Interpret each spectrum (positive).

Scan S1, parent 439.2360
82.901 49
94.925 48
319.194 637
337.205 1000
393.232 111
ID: Losses from the precursor: CH2O2 to 393.232. Formula candidates: C20H39O8S+ (score 0.10, explains 83%). Eluted at 6.1 min.

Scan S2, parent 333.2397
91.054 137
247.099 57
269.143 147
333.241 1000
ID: Ion formula C19H34NaO3+; adduct and structure open. Another ion of the same compound would help confirm this. Eluted at 5.8 min.

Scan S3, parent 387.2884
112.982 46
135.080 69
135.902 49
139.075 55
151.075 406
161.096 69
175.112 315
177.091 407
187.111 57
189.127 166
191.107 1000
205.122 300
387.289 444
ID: Best ion formula, uncertain: C25H39O3+. Eluted at 6.1 min.
Peak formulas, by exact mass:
  387.289: C25H39O3+ precursor
  205.122: C13H17O2+
  191.107: C12H15O2+
  189.127: C13H17O+
  177.091: C11H13O2+
  175.112: C12H15O+
  161.096: C11H13O+
  151.075: C9H11O2+
  139.075: C8H11O2+
  135.080: C9H11O+
Structure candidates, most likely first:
  11'-Carboxy-gamma-chromanol, Cc1c(O)cc2c(c1C)OC(C)(CCCC(C)CCCC(C)CCC(=O)O)CC2 as [M+H-H2O]+ (0.25)
  CC(=O)C(C)CCCC(C)=CCCC1(C)CCc2c(C)c(O)c(C)c(C)c2O1 as [M+H]+ (0.06)
  something else (0.69)

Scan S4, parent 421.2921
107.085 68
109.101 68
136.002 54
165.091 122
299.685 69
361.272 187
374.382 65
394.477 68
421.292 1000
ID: Best ion formula, uncertain: C23H42NaO5+. Eluted at 5.6 min.
Peak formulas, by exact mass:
  421.292: C23H42NaO5+ precursor
  361.272: C21H38NaO3+ (loss of C2H4O2)
  165.091: C10H13O2+
  109.101: C8H13+
  107.085: C8H11+

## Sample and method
Sample origin: Homo sapiens
Mass spectrometer: Q Exactive
Run details: clinical group: rheumatoid arthritis; material: feces; treatment: Rox diet; time: day 0 of diet
Project: Pilot Data - Human Rheumatoid arthritis
MassIVE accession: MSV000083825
